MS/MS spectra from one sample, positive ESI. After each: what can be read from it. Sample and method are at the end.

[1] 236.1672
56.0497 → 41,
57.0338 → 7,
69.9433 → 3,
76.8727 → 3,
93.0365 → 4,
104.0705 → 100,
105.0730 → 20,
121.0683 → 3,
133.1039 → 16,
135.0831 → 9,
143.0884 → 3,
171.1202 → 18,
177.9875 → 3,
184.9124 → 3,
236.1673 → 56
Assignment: Candidate ion formulas, none certain: C11H26NO2S+ (score 0.75, explains 86%). If right, neutral C11H25NO2S, [M+H]+. Under C11H26NO2S+: peaks explained: 171.1202 C10H19S+, 135.0831 C6H15OS+, 133.1039 C7H17S+, 104.0705 C4H10NO2+, 57.0338 C3H5O+, 56.0497 C3H6N+. Observed at 4.7 min.

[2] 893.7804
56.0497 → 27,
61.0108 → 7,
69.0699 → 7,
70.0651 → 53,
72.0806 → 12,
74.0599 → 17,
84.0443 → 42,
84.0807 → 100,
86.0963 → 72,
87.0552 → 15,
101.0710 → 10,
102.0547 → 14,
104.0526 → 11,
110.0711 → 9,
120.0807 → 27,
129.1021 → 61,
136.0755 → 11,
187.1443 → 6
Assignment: Fragments with one fitting formula: 110.0711 C5H8N3+, 102.0547 C4H8NO2+, 101.0710 C4H9N2O+, 87.0552 C3H7N2O+, 86.0963 C5H12N+, 84.0807 C5H10N+, 84.0443 C4H6NO+, 74.0599 C3H8NO+, 72.0806 C4H10N+, 70.0651 C4H8N+, 69.0699 C5H9+, 56.0497 C3H6N+. Possible markers: 86.0963 (leucine or isoleucine immonium), 84.0807 (lysine or pipecolate immonium), 84.0443 (glutamate or glutamine fragment). Observed at 4.7 min.

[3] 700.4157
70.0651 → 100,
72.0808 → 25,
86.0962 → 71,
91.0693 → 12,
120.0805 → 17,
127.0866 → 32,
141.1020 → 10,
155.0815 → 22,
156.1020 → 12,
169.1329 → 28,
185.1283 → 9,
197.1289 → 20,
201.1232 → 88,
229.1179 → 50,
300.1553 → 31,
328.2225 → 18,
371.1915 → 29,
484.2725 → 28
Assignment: Fragments with one fitting formula: 156.1020 C8H14NO2+, 155.0815 C7H11N2O2+, 141.1020 C7H13N2O+, 127.0866 C6H11N2O+, 86.0962 C5H12N+, 72.0808 C4H10N+, 70.0651 C4H8N+. Possible markers: 86.0962 (leucine or isoleucine immonium), 70.0651 (proline immonium). Observed at 4.7 min.

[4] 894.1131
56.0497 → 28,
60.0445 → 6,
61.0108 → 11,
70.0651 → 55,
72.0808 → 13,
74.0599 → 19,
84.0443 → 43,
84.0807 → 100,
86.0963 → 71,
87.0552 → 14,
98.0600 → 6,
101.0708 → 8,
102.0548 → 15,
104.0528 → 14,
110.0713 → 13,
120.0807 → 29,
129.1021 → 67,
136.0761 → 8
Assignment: Fragments with one fitting formula: 110.0713 C5H8N3+, 102.0548 C4H8NO2+, 101.0708 C4H9N2O+, 98.0600 C5H8NO+, 87.0552 C3H7N2O+, 86.0963 C5H12N+, 84.0807 C5H10N+, 84.0443 C4H6NO+, 74.0599 C3H8NO+, 72.0808 C4H10N+, 70.0651 C4H8N+, 60.0445 C2H6NO+, 56.0497 C3H6N+. Possible markers: 86.0963 (leucine or isoleucine immonium), 84.0807 (lysine or pipecolate immonium), 84.0443 (glutamate or glutamine fragment). Observed at 4.7 min.

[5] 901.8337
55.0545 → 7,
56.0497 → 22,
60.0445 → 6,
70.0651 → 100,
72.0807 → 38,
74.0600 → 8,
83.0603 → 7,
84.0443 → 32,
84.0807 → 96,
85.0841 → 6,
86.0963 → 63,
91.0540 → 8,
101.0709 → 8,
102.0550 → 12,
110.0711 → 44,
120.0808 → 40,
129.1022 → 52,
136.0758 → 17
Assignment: Fragments with one fitting formula: 110.0711 C5H8N3+, 102.0550 C4H8NO2+, 101.0709 C4H9N2O+, 91.0540 C7H7+, 86.0963 C5H12N+, 84.0807 C5H10N+, 84.0443 C4H6NO+, 83.0603 C4H7N2+, 74.0600 C3H8NO+, 72.0807 C4H10N+, 70.0651 C4H8N+, 60.0445 C2H6NO+, 56.0497 C3H6N+, 55.0545 C4H7+. Possible markers: 110.0711 (histidine immonium), 86.0963 (leucine or isoleucine immonium), 84.0807 (lysine or pipecolate immonium). Observed at 4.7 min.

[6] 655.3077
70.0651 → 3,
86.0963 → 37 "C5H12N+",
103.0540 → 2,
120.0807 → 100,
132.0806 → 2,
143.1179 → 7 "C7H15N2O+",
177.1020 → 37 "C10H13N2O+",
205.0968 → 18 "C11H13N2O2+",
245.1643 → 5 "C15H21N2O+",
262.1183 → 19 "C13H16N3O3+",
273.1599 → 3,
281.1127 → 9 "C13H17N2O5+",
318.1818 → 2,
329.1966 → 3,
347.2076 → 13 "C18H27N4O3+",
375.2014 → 8,
494.2755 → 8,
522.2703 → 3
Assignment: Tentatively CC(C)CC(NC(=O)CNC(=O)C(Cc1ccccc1)NC(=O)CN)C(=O)NC(Cc1ccccc1)C(=O)NC(CC(=O)O)C(=O)O or a related isomer (C32H42N6O9, [M+H]+). Observed at 4.7 min.
Possible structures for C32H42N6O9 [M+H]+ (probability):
  0.35 CC(C)CC(NC(=O)CNC(=O)C(Cc1ccccc1)NC(=O)CN)C(=O)NC(Cc1ccccc1)C(=O)NC(CC(=O)O)C(=O)O
  0.03 CCC(C)C(NC(=O)CNC(=O)C(Cc1ccccc1)NC(=O)CN)C(=O)NC(Cc1ccccc1)C(=O)NC(CC(=O)O)C(=O)O (in silico)
  0.62 something else

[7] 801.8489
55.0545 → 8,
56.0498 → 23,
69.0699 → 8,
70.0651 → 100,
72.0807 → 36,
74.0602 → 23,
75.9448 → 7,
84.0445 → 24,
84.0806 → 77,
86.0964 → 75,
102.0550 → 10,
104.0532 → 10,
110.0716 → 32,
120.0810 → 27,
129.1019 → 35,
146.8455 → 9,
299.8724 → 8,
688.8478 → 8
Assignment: Fragments with one fitting formula: 102.0550 C4H8NO2+, 86.0964 C5H12N+, 84.0806 C5H10N+, 84.0445 C4H6NO+, 74.0602 C3H8NO+, 72.0807 C4H10N+, 70.0651 C4H8N+, 69.0699 C5H9+, 56.0498 C3H6N+, 55.0545 C4H7+. Possible markers: 84.0806 (lysine or pipecolate immonium), 84.0445 (glutamate or glutamine fragment), 70.0651 (proline immonium). Observed at 4.7 min.

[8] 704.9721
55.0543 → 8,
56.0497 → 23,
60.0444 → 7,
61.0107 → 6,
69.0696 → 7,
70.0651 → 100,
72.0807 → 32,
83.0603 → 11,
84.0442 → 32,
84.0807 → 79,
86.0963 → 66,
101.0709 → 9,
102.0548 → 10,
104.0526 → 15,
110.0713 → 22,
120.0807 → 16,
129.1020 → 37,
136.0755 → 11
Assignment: Fragments with one fitting formula: 110.0713 C5H8N3+, 102.0548 C4H8NO2+, 101.0709 C4H9N2O+, 86.0963 C5H12N+, 84.0807 C5H10N+, 84.0442 C4H6NO+, 83.0603 C4H7N2+, 72.0807 C4H10N+, 70.0651 C4H8N+, 69.0696 C5H9+, 60.0444 C2H6NO+, 56.0497 C3H6N+, 55.0543 C4H7+. Possible markers: 110.0713 (histidine immonium), 86.0963 (leucine or isoleucine immonium), 84.0807 (lysine or pipecolate immonium). Observed at 4.7 min.

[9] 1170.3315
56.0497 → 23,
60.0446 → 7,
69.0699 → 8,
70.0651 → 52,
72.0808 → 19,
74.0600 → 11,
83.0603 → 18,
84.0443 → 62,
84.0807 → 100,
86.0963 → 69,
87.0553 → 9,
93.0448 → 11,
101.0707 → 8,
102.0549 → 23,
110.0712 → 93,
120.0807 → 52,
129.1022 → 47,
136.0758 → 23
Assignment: Fragments with one fitting formula: 110.0712 C5H8N3+, 102.0549 C4H8NO2+, 101.0707 C4H9N2O+, 93.0448 C5H5N2+, 87.0553 C3H7N2O+, 86.0963 C5H12N+, 84.0807 C5H10N+, 84.0443 C4H6NO+, 83.0603 C4H7N2+, 74.0600 C3H8NO+, 72.0808 C4H10N+, 70.0651 C4H8N+, 69.0699 C5H9+, 60.0446 C2H6NO+, 56.0497 C3H6N+. Possible markers: 110.0712 (histidine immonium), 86.0963 (leucine or isoleucine immonium), 84.0807 (lysine or pipecolate immonium). Observed at 4.8 min.

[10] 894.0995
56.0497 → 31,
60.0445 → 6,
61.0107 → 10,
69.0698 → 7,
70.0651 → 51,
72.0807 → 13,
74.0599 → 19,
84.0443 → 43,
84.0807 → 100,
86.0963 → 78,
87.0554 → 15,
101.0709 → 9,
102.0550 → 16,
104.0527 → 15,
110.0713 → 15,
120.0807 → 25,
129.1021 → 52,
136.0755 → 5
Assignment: Fragments with one fitting formula: 110.0713 C5H8N3+, 102.0550 C4H8NO2+, 101.0709 C4H9N2O+, 87.0554 C3H7N2O+, 86.0963 C5H12N+, 84.0807 C5H10N+, 84.0443 C4H6NO+, 74.0599 C3H8NO+, 72.0807 C4H10N+, 70.0651 C4H8N+, 69.0698 C5H9+, 60.0445 C2H6NO+, 56.0497 C3H6N+. Possible markers: 86.0963 (leucine or isoleucine immonium), 84.0807 (lysine or pipecolate immonium), 84.0443 (glutamate or glutamine fragment). Observed at 4.8 min.

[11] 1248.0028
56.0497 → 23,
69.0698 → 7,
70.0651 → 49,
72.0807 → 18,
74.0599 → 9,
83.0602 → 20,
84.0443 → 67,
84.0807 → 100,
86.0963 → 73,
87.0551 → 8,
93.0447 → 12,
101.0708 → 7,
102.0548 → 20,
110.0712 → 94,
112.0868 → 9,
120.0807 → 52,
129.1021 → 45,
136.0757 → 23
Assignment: Fragments with one fitting formula: 112.0868 C5H10N3+, 110.0712 C5H8N3+, 102.0548 C4H8NO2+, 101.0708 C4H9N2O+, 93.0447 C5H5N2+, 87.0551 C3H7N2O+, 86.0963 C5H12N+, 84.0807 C5H10N+, 84.0443 C4H6NO+, 83.0602 C4H7N2+, 74.0599 C3H8NO+, 72.0807 C4H10N+, 70.0651 C4H8N+, 69.0698 C5H9+, 56.0497 C3H6N+. Possible markers: 110.0712 (histidine immonium), 86.0963 (leucine or isoleucine immonium), 84.0807 (lysine or pipecolate immonium). Observed at 4.8 min.

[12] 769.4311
55.0544 → 7 "C4H7+",
56.0497 → 20 "C3H6N+",
70.0651 → 100 "C4H8N+",
71.0685 → 5,
72.0807 → 24 "C4H10N+",
74.0599 → 7 "C3H8NO+",
83.0602 → 6 "C4H7N2+",
84.0443 → 31 "C4H6NO+",
84.0807 → 83 "C5H10N+",
86.0963 → 56 "C5H12N+",
101.0710 → 10 "C4H9N2O+",
102.0549 → 10 "C4H8NO2+",
104.0526 → 15,
110.0713 → 22 "C5H8N3+",
120.0805 → 17,
129.1022 → 38,
136.0757 → 9,
187.1442 → 7 "C9H19N2O2+"
Assignment: Ion formula probably C34H62N6NaO12+. Another ion of the same compound would help confirm this. Observed at 4.8 min.

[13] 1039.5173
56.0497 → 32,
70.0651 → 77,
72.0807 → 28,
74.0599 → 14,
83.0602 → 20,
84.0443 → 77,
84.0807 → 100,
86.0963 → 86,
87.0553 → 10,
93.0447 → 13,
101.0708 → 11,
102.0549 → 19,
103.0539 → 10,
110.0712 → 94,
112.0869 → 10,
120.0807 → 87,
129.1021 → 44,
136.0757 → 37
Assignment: Fragments with one fitting formula: 112.0869 C5H10N3+, 110.0712 C5H8N3+, 103.0539 C8H7+, 102.0549 C4H8NO2+, 101.0708 C4H9N2O+, 93.0447 C5H5N2+, 87.0553 C3H7N2O+, 86.0963 C5H12N+, 84.0807 C5H10N+, 84.0443 C4H6NO+, 83.0602 C4H7N2+, 74.0599 C3H8NO+, 72.0807 C4H10N+, 70.0651 C4H8N+, 56.0497 C3H6N+. Possible markers: 110.0712 (histidine immonium), 86.0963 (leucine or isoleucine immonium), 84.0807 (lysine or pipecolate immonium). Observed at 4.8 min.

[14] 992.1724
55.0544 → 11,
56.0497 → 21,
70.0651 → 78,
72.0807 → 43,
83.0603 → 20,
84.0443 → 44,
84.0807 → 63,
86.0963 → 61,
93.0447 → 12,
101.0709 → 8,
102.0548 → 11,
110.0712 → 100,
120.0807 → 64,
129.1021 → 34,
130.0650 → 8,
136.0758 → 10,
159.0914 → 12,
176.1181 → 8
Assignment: Fragments with one fitting formula: 159.0914 C10H11N2+, 130.0650 C9H8N+, 110.0712 C5H8N3+, 102.0548 C4H8NO2+, 101.0709 C4H9N2O+, 93.0447 C5H5N2+, 86.0963 C5H12N+, 84.0807 C5H10N+, 84.0443 C4H6NO+, 83.0603 C4H7N2+, 72.0807 C4H10N+, 70.0651 C4H8N+, 56.0497 C3H6N+, 55.0544 C4H7+. Possible markers: 110.0712 (histidine immonium), 86.0963 (leucine or isoleucine immonium), 84.0807 (lysine or pipecolate immonium). Observed at 4.8 min.

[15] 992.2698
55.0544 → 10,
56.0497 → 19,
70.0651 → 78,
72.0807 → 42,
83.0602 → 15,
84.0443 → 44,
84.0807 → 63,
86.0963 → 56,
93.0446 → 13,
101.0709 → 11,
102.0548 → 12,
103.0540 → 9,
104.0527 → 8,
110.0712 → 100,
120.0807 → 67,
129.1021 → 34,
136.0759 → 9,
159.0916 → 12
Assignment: Fragments with one fitting formula: 159.0916 C10H11N2+, 110.0712 C5H8N3+, 103.0540 C8H7+, 102.0548 C4H8NO2+, 101.0709 C4H9N2O+, 93.0446 C5H5N2+, 86.0963 C5H12N+, 84.0807 C5H10N+, 84.0443 C4H6NO+, 83.0602 C4H7N2+, 72.0807 C4H10N+, 70.0651 C4H8N+, 56.0497 C3H6N+, 55.0544 C4H7+. Possible markers: 110.0712 (histidine immonium), 86.0963 (leucine or isoleucine immonium), 84.0807 (lysine or pipecolate immonium). Observed at 4.8 min.

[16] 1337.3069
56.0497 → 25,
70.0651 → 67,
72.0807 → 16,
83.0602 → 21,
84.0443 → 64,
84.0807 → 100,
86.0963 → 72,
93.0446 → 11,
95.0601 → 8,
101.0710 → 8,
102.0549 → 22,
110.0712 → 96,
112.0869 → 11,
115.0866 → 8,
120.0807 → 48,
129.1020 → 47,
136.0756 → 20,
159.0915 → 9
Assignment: Fragments with one fitting formula: 159.0915 C10H11N2+, 115.0866 C5H11N2O+, 112.0869 C5H10N3+, 110.0712 C5H8N3+, 102.0549 C4H8NO2+, 101.0710 C4H9N2O+, 95.0601 C5H7N2+, 93.0446 C5H5N2+, 86.0963 C5H12N+, 84.0807 C5H10N+, 84.0443 C4H6NO+, 83.0602 C4H7N2+, 72.0807 C4H10N+, 70.0651 C4H8N+, 56.0497 C3H6N+. Possible markers: 110.0712 (histidine immonium), 86.0963 (leucine or isoleucine immonium), 84.0807 (lysine or pipecolate immonium). Observed at 4.8 min.

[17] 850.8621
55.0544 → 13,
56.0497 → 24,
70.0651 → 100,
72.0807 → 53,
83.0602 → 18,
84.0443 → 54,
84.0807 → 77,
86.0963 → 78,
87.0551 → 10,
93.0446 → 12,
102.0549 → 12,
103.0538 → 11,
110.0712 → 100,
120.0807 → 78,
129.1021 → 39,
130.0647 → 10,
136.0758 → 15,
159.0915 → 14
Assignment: Fragments with one fitting formula: 159.0915 C10H11N2+, 130.0647 C9H8N+, 110.0712 C5H8N3+, 103.0538 C8H7+, 102.0549 C4H8NO2+, 93.0446 C5H5N2+, 87.0551 C3H7N2O+, 86.0963 C5H12N+, 84.0807 C5H10N+, 84.0443 C4H6NO+, 83.0602 C4H7N2+, 72.0807 C4H10N+, 70.0651 C4H8N+, 56.0497 C3H6N+, 55.0544 C4H7+. Possible markers: 110.0712 (histidine immonium), 86.0963 (leucine or isoleucine immonium), 84.0807 (lysine or pipecolate immonium). Observed at 4.8 min.

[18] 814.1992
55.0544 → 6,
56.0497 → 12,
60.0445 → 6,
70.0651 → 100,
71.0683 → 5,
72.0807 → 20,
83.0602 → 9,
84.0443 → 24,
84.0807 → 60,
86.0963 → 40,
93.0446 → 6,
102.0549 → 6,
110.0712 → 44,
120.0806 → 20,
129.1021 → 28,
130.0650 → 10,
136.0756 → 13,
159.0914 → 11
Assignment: Fragments with one fitting formula: 159.0914 C10H11N2+, 130.0650 C9H8N+, 110.0712 C5H8N3+, 102.0549 C4H8NO2+, 93.0446 C5H5N2+, 86.0963 C5H12N+, 84.0807 C5H10N+, 84.0443 C4H6NO+, 83.0602 C4H7N2+, 72.0807 C4H10N+, 70.0651 C4H8N+, 60.0445 C2H6NO+, 56.0497 C3H6N+, 55.0544 C4H7+. Possible markers: 110.0712 (histidine immonium), 86.0963 (leucine or isoleucine immonium), 84.0807 (lysine or pipecolate immonium). Observed at 4.8 min.

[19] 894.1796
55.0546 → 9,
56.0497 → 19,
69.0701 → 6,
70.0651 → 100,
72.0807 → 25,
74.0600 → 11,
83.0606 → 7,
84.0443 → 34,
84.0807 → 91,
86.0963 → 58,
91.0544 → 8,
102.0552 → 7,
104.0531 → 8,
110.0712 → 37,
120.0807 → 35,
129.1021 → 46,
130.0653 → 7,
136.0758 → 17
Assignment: Fragments with one fitting formula: 130.0653 C9H8N+, 110.0712 C5H8N3+, 102.0552 C4H8NO2+, 91.0544 C7H7+, 86.0963 C5H12N+, 84.0807 C5H10N+, 84.0443 C4H6NO+, 83.0606 C4H7N2+, 74.0600 C3H8NO+, 72.0807 C4H10N+, 70.0651 C4H8N+, 69.0701 C5H9+, 56.0497 C3H6N+, 55.0546 C4H7+. Possible markers: 110.0712 (histidine immonium), 86.0963 (leucine or isoleucine immonium), 84.0807 (lysine or pipecolate immonium). Observed at 4.8 min.

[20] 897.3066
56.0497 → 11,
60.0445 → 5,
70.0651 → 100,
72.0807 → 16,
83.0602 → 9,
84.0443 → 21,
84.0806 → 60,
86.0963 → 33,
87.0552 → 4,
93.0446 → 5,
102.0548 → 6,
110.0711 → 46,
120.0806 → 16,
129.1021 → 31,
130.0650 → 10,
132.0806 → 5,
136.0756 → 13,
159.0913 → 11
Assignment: Fragments with one fitting formula: 159.0913 C10H11N2+, 132.0806 C9H10N+, 130.0650 C9H8N+, 110.0711 C5H8N3+, 102.0548 C4H8NO2+, 93.0446 C5H5N2+, 86.0963 C5H12N+, 84.0806 C5H10N+, 84.0443 C4H6NO+, 83.0602 C4H7N2+, 72.0807 C4H10N+, 70.0651 C4H8N+, 60.0445 C2H6NO+, 56.0497 C3H6N+. Possible markers: 110.0711 (histidine immonium), 86.0963 (leucine or isoleucine immonium), 84.0806 (lysine or pipecolate immonium). Observed at 4.8 min.

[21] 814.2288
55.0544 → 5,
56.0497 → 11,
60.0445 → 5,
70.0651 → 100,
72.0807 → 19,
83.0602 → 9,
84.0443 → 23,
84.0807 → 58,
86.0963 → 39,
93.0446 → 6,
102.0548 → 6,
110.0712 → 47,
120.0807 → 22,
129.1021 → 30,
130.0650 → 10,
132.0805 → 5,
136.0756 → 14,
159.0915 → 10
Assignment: Fragments with one fitting formula: 159.0915 C10H11N2+, 132.0805 C9H10N+, 130.0650 C9H8N+, 110.0712 C5H8N3+, 102.0548 C4H8NO2+, 93.0446 C5H5N2+, 86.0963 C5H12N+, 84.0807 C5H10N+, 84.0443 C4H6NO+, 83.0602 C4H7N2+, 72.0807 C4H10N+, 70.0651 C4H8N+, 60.0445 C2H6NO+, 56.0497 C3H6N+, 55.0544 C4H7+. Possible markers: 110.0712 (histidine immonium), 86.0963 (leucine or isoleucine immonium), 84.0807 (lysine or pipecolate immonium). Observed at 4.8 min.

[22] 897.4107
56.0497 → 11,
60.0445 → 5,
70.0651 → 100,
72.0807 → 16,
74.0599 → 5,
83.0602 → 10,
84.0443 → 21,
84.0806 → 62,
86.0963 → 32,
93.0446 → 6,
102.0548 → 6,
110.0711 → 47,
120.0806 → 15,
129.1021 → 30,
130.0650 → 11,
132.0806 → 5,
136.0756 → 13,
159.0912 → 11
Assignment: Fragments with one fitting formula: 159.0912 C10H11N2+, 132.0806 C9H10N+, 130.0650 C9H8N+, 110.0711 C5H8N3+, 102.0548 C4H8NO2+, 93.0446 C5H5N2+, 86.0963 C5H12N+, 84.0806 C5H10N+, 84.0443 C4H6NO+, 83.0602 C4H7N2+, 72.0807 C4H10N+, 70.0651 C4H8N+, 60.0445 C2H6NO+, 56.0497 C3H6N+. Possible markers: 110.0711 (histidine immonium), 86.0963 (leucine or isoleucine immonium), 84.0806 (lysine or pipecolate immonium). Observed at 4.8 min.

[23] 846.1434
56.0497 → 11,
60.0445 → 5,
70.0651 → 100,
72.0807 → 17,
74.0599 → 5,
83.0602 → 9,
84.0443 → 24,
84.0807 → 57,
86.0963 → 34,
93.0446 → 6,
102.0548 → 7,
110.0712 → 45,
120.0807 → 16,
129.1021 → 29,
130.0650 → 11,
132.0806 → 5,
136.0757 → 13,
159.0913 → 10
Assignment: Fragments with one fitting formula: 159.0913 C10H11N2+, 130.0650 C9H8N+, 110.0712 C5H8N3+, 102.0548 C4H8NO2+, 93.0446 C5H5N2+, 86.0963 C5H12N+, 84.0807 C5H10N+, 84.0443 C4H6NO+, 83.0602 C4H7N2+, 74.0599 C3H8NO+, 72.0807 C4H10N+, 70.0651 C4H8N+, 60.0445 C2H6NO+, 56.0497 C3H6N+. Possible markers: 110.0712 (histidine immonium), 86.0963 (leucine or isoleucine immonium), 84.0807 (lysine or pipecolate immonium). Observed at 4.8 min.

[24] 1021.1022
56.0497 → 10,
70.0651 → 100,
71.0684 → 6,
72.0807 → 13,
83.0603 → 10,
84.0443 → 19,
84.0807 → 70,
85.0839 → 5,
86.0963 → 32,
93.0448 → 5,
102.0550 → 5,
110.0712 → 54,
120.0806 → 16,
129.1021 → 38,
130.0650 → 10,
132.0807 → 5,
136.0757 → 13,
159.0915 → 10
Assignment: Fragments with one fitting formula: 159.0915 C10H11N2+, 130.0650 C9H8N+, 110.0712 C5H8N3+, 93.0448 C5H5N2+, 86.0963 C5H12N+, 84.0807 C5H10N+, 84.0443 C4H6NO+, 83.0603 C4H7N2+, 72.0807 C4H10N+, 70.0651 C4H8N+, 56.0497 C3H6N+. Possible markers: 110.0712 (histidine immonium), 86.0963 (leucine or isoleucine immonium), 84.0807 (lysine or pipecolate immonium). Observed at 4.8 min.

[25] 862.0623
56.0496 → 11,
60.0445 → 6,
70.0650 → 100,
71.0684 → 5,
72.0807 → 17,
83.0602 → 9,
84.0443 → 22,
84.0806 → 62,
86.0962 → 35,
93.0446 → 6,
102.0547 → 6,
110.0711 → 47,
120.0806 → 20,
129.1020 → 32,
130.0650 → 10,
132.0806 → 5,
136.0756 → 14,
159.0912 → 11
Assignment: Fragments with one fitting formula: 159.0912 C10H11N2+, 130.0650 C9H8N+, 110.0711 C5H8N3+, 102.0547 C4H8NO2+, 93.0446 C5H5N2+, 86.0962 C5H12N+, 84.0806 C5H10N+, 84.0443 C4H6NO+, 83.0602 C4H7N2+, 72.0807 C4H10N+, 70.0650 C4H8N+, 60.0445 C2H6NO+, 56.0496 C3H6N+. Possible markers: 110.0711 (histidine immonium), 86.0962 (leucine or isoleucine immonium), 84.0806 (lysine or pipecolate immonium). Observed at 4.8 min.

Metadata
Species: Mus musculus
MS platform: Q Exactive
Extract: 70% methanol
Genotype: wild type
Material: liver
Dataset: BAAT knockout mouse metabolome
